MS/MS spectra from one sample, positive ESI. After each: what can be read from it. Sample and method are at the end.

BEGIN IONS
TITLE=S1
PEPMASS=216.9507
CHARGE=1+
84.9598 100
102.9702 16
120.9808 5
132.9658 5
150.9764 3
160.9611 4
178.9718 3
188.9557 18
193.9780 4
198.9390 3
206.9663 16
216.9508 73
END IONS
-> Likely inorganic or metal-containing ion. RT = 0.6 min

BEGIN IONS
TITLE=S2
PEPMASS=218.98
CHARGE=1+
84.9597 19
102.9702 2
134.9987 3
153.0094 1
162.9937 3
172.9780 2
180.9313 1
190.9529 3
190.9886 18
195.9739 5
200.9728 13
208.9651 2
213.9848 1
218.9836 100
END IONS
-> Likely inorganic or metal-containing ion. RT = 0.6 min

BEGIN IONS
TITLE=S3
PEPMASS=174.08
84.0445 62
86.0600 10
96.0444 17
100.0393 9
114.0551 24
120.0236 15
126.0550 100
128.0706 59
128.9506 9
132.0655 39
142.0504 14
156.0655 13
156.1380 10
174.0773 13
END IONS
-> No formula scored well. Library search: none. RT = 0.9 min

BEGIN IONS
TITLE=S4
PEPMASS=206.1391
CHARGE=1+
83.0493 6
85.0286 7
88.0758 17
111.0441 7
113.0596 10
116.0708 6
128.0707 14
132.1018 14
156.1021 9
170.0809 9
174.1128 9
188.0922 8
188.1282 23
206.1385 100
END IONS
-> Low-mass fragments fit 174.1128 C8H16NO3+, 132.1018 C6H14NO2+, 116.0708 C5H10NO2+, 88.0758 C4H10NO+. No formula scored well. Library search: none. RT = 0.7 min

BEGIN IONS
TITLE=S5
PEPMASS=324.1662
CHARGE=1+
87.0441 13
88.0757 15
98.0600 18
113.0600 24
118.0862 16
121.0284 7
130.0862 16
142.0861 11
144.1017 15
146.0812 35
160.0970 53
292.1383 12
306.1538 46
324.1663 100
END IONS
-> Low-mass fragments fit 160.0970 C7H14NO3+, 146.0812 C6H12NO3+, 144.1017 C7H14NO2+, 142.0861 C7H12NO2+, 130.0862 C6H12NO2+, 118.0862 C5H12NO2+, 113.0600 C6H9O2+, 98.0600 C5H8NO+, 88.0757 C4H10NO+, 87.0441 C4H7O2+. No formula scored well. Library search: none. RT = 0.9 min

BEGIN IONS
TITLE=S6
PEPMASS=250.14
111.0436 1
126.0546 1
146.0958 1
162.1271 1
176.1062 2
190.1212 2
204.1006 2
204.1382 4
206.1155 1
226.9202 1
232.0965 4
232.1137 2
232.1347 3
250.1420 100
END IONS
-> Low-mass fragments fit 126.0546 C6H8NO2+, 111.0436 C6H7O2+. No formula scored well. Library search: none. RT = 0.7 min

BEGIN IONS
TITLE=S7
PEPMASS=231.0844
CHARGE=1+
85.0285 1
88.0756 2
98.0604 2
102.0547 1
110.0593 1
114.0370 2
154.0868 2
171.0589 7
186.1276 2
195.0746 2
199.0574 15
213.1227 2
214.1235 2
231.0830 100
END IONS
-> Low-mass fragments fit 154.0868 C8H12NO2+, 102.0547 C4H8NO2+, 98.0604 C5H8NO+, 88.0756 C4H10NO+. No formula scored well. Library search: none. RT = 0.7 min

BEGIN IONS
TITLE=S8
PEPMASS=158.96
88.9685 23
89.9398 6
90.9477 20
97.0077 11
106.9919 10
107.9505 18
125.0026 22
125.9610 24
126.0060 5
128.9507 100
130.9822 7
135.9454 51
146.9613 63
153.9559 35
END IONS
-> Likely inorganic or metal-containing ion. RT = 0.9 min

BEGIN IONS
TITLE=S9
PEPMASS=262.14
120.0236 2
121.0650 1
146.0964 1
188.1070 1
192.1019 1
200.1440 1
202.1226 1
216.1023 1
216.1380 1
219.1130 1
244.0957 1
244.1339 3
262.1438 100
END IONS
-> Low-mass fragments fit 121.0650 C8H9O+. No formula scored well. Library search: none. RT = 0.7 min

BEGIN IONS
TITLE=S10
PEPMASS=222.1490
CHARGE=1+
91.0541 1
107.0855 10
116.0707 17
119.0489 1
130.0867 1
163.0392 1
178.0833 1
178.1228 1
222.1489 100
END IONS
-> Low-mass fragments fit 116.0707 C5H10NO2+, 107.0855 C8H11+, 91.0541 C7H7+. No formula scored well. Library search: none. RT = 1.3 min

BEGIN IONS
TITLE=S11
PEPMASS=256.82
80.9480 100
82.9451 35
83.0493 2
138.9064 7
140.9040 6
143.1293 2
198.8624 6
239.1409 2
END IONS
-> Likely inorganic or metal-containing ion. RT = 0.6 min

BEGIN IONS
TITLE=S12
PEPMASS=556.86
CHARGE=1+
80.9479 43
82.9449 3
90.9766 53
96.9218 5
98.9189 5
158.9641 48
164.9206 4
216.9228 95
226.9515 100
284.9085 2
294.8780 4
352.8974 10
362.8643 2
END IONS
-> Likely inorganic or metal-containing ion. RT = 0.6 min

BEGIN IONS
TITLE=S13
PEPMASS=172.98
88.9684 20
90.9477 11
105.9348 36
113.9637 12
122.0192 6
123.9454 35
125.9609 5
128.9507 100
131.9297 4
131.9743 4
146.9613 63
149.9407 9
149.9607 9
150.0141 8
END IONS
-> Likely inorganic or metal-containing ion. RT = 0.8 min

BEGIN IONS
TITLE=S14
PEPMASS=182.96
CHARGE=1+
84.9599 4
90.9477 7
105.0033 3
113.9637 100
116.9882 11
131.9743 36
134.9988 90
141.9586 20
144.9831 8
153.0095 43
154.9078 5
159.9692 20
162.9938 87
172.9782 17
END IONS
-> Likely inorganic or metal-containing ion. RT = 0.6 min

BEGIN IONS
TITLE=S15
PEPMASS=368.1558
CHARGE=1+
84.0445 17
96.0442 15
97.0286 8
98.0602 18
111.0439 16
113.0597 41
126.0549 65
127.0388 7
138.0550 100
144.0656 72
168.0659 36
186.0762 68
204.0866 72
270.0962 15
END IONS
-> Low-mass fragments fit 168.0659 C8H10NO3+, 144.0656 C6H10NO3+, 138.0550 C7H8NO2+, 127.0388 C6H7O3+, 126.0549 C6H8NO2+, 113.0597 C6H9O2+, 111.0439 C6H7O2+, 98.0602 C5H8NO+, 97.0286 C5H5O2+, 96.0442 C5H6NO+, 84.0445 C4H6NO+. Possible markers: 84.0445 (glutamate or glutamine fragment). No formula scored well. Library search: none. RT = 0.9 min

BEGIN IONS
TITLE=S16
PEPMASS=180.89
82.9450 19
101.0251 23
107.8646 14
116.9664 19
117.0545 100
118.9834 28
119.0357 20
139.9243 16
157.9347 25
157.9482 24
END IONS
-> Likely inorganic or metal-containing ion. RT = 0.6 min

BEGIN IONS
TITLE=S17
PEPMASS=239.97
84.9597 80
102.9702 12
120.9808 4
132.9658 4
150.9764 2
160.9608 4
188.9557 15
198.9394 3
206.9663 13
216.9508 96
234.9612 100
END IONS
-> Likely inorganic or metal-containing ion. RT = 0.6 min

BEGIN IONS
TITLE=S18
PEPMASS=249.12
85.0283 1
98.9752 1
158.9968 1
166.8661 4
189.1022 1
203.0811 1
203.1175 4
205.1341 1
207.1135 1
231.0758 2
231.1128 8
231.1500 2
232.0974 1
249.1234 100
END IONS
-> Low-mass fragments fit 85.0283 C4H5O2+. No formula scored well. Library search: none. RT = 0.7 min

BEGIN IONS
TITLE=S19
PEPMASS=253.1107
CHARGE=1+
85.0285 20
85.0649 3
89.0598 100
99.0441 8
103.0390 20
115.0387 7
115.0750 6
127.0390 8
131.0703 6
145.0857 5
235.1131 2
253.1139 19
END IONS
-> Low-mass fragments fit 131.0703 C6H11O3+, 115.0750 C6H11O2+, 103.0390 C4H7O3+, 89.0598 C4H9O2+. Possible markers: 89.0598 (polyethylene glycol unit). No formula scored well. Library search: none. RT = 0.9 min

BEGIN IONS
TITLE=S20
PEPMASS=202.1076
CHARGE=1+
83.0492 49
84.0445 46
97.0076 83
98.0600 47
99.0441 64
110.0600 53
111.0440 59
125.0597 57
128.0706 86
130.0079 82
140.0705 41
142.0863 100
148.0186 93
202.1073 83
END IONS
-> Low-mass fragments fit 142.0863 C7H12NO2+, 140.0705 C7H10NO2+, 128.0706 C6H10NO2+, 125.0597 C7H9O2+, 111.0440 C6H7O2+, 110.0600 C6H8NO+, 99.0441 C5H7O2+, 98.0600 C5H8NO+, 84.0445 C4H6NO+, 83.0492 C5H7O+. Possible markers: 84.0445 (glutamate or glutamine fragment). No formula scored well. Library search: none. RT = 0.9 min

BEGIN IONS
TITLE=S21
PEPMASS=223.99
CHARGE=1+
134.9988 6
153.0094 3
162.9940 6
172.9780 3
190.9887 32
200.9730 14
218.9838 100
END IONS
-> Likely metal adduct ion. RT = 0.6 min

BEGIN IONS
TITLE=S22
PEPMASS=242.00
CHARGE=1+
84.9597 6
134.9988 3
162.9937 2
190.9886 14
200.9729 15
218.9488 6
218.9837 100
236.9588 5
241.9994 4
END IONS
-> Likely inorganic or metal-containing ion. RT = 0.6 min

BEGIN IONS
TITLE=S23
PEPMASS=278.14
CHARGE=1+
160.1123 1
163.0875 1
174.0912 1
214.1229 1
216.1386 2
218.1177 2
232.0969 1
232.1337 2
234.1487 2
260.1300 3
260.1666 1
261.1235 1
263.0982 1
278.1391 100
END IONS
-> Low-mass fragments fit 160.1123 C11H14N+. No formula scored well. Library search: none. RT = 0.7 min

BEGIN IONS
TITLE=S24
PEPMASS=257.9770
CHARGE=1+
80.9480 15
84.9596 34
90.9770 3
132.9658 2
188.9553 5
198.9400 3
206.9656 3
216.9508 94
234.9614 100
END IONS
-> Likely inorganic or metal-containing ion. RT = 0.6 min

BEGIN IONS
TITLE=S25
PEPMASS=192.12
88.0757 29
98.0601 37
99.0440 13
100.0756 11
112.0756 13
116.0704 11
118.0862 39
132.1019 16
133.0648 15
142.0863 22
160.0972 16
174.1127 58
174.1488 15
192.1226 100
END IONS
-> Low-mass fragments fit 118.0862 C5H12NO2+, 116.0704 C5H10NO2+. No formula scored well. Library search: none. RT = 0.7 min

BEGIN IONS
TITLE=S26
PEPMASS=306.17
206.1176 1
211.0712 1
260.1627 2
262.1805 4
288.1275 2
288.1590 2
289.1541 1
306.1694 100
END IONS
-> No formula scored well. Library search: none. RT = 0.7 min

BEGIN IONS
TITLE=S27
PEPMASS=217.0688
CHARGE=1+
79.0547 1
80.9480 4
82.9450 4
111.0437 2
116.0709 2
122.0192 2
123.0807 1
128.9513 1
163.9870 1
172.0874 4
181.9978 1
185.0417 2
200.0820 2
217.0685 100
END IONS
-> Low-mass fragments fit 111.0437 C6H7O2+, 79.0547 C6H7+. No formula scored well. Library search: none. RT = 0.7 min

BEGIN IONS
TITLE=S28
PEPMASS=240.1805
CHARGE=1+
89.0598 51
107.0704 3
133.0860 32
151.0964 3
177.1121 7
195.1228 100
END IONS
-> No formula scored well. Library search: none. RT = 1.8 min

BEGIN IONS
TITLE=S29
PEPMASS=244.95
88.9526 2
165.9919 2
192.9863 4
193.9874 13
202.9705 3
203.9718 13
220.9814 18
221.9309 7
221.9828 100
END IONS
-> Likely inorganic or metal-containing ion. RT = 0.6 min

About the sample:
Source given for the study: environmental samples
Instrument: Q Exactive
Preparation in this study: Dissolved organic matter extracted by solid phase extraction (PPL); untargeted LC-MS/MS on a Q Exactive.
Study design: Coral reef dissolved organic matter was extracted from incubation experiments in Hawaii and analysed by untargeted LC-MS/MS. The design likely compares incubations with different benthic organisms and water sources.
Extract: solid phase extraction PPL
Material: coral reef dissolved organic matter (PPL extract)
Setting: coral reef incubation experiment
Study: Coral reef DOM - REACTOME Hawaii 2017
Repository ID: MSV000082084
